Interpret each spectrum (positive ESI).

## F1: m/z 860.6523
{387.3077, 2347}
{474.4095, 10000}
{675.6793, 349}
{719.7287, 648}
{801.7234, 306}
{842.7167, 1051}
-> Best ion formula, uncertain: C51H91NO7P+. Observed at 63.7 min.
Peak assignments: 474.4095 C34H52N+

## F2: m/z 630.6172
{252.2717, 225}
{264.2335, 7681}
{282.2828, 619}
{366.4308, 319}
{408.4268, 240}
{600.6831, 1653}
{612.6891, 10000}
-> Composition C42H80NO2+; not identified further. A better scan would help confirm this. Much of the strong signal is not assigned to this ion. Observed at 63.9 min.

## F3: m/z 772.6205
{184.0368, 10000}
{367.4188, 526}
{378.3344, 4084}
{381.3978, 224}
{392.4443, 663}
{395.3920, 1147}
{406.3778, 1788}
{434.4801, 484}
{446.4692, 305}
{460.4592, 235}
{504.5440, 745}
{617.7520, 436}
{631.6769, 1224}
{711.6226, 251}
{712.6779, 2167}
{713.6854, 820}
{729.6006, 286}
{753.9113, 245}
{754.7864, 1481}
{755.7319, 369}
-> Tentatively the lipid PC 36:0 (C44H88NO8P, [M+H-H2O]+). Observed at 63.9 min.

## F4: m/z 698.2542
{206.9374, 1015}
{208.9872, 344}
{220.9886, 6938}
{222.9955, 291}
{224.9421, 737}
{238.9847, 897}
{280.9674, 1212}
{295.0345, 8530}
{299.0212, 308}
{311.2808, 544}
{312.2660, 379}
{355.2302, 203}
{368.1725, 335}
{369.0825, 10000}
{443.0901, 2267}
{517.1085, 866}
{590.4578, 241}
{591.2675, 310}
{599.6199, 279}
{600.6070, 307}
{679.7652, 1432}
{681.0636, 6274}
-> Reads as siloxane background ion. A better scan would help confirm this. Observed at 63.9 min.

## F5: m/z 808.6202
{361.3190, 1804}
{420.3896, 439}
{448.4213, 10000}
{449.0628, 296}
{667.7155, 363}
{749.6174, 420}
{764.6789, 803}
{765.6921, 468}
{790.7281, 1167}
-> Composition C47H87NO7P+; not identified further. A better scan would help confirm this. Observed at 63.7 min.

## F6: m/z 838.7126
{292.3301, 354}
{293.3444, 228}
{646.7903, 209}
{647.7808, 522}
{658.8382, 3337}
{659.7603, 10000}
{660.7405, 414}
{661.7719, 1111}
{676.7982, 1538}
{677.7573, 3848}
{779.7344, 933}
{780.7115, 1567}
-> Composition C50H96NO8+; not identified further. A better scan would help confirm this. Much of the strong signal is not assigned to this ion. Observed at 64.5 min.

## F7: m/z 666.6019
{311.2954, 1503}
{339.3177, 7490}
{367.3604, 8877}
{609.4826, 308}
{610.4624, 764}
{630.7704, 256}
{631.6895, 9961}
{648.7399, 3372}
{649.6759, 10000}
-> Reads as inorganic or metal-containing ion. Observed at 63.7 min.

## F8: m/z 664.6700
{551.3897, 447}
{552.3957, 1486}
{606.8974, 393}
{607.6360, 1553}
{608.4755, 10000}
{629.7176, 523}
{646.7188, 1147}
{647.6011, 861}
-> Reads as inorganic or metal-containing ion. A better scan would help confirm this. Observed at 64.1 min.

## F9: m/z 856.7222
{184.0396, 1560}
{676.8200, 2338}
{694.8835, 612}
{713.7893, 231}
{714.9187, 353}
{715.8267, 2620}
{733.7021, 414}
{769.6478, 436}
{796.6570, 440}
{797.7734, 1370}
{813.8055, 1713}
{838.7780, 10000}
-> Best ion formula, uncertain: C50H98NO9+. A better scan would help confirm this. Much of the strong signal is not assigned to this ion. Observed at 64.5 min.

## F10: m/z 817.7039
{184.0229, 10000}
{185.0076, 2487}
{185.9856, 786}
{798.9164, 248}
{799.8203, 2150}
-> Best ion formula, uncertain: C47H96N2O6P+. The selected precursor is its M+2 isotope peak. Observed at 64.0 min.

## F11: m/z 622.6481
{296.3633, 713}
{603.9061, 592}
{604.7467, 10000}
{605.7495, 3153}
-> Composition C41H84NO2+; not identified further. A better scan would help confirm this. Observed at 63.8 min.

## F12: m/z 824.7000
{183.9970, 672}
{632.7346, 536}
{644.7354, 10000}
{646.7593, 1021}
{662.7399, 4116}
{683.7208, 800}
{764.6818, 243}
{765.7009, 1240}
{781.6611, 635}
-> Best ion formula, uncertain: C49H94NO8+. A better scan would help confirm this. Much of the strong signal is not assigned to this ion. Observed at 63.8 min.

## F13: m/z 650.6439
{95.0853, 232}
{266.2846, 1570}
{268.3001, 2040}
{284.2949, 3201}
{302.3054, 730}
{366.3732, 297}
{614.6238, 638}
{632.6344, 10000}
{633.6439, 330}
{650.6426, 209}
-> Tentatively the lipid Cer 42:1;O2 (C42H83NO3, [M+H]+). Observed at 64.4 min.
Peak assignments: 266.2846 C18H36N+; 268.3001 C18H38N+; 284.2949 C18H38NO+; 302.3054 C18H40NO2+; 614.6238 C42H80NO+ loss of 2 H2O; 632.6344 C42H82NO2+ loss of H2O; 650.6426 C42H84NO3+ (precursor)

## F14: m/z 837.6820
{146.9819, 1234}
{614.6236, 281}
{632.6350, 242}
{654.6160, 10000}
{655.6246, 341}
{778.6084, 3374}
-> Likely the lipid SM 42:1;O2 (C47H95N2O6P, [M+Na]+). Observed at 64.1 min.
Peak assignments: 146.9819 C2H5NaO4P+; 778.6084 C44H86NNaO6P+ loss of C3H9N

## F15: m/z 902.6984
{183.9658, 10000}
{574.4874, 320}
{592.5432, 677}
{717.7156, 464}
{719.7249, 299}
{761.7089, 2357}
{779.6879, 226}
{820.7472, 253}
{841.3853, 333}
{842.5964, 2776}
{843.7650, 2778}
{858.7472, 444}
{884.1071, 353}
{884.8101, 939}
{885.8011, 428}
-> Best ion formula, uncertain: C52H98NNaO7P+. Another ion of the same compound would help confirm this. Observed at 64.2 min.

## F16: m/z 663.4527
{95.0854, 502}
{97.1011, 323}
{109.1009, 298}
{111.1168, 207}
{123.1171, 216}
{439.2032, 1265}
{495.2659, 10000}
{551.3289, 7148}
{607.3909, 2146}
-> [M+H]+ of C42H63O4P; probably Tris(2,4-di-tert-butylphenyl)phosphate, CC(C)(C)c1ccc(OP(=O)(Oc2ccc(C(C)(C)C)cc2C(C)(C)C)Oc2ccc(C(C)(C)C)cc2C(C)(C)C)c(C(C)(C)C)c1 or a near isomer. Class: Organic phosphoric acids and derivatives. Observed at 64.4 min.
Chance of each structure for C42H63O4P [M+H]+: 0.40 Tris(2,4-di-tert-butylphenyl)phosphate, CC(C)(C)c1ccc(OP(=O)(Oc2ccc(C(C)(C)C)cc2C(C)(C)C)Oc2ccc(C(C)(C)C)cc2C(C)(C)C)c(C(C)(C)C)c1; 0.04 tris(3,5-ditert-butylphenyl) phosphate, CC(C)(C)c1cc(OP(=O)(Oc2cc(C(C)(C)C)cc(C(C)(C)C)c2)Oc2cc(C(C)(C)C)cc(C(C)(C)C)c2)cc(C(C)(C)C)c1; 0.56 none of these
Peak assignments: 95.0854 C7H11+; 439.2032 C26H32O4P+; 495.2659 C30H40O4P+; 551.3289 C34H48O4P+; 607.3909 C38H56O4P+ loss of C4H8

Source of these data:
Organism or sample type: Homo sapiens
Instrument: LTQ Orbitrap Velos
Run details: material: Calu-3 2B4 cells; method: lipidomics, positive mode; treatment: MERS-CoV delta4b mutant infection; time: 0 hours
Dataset: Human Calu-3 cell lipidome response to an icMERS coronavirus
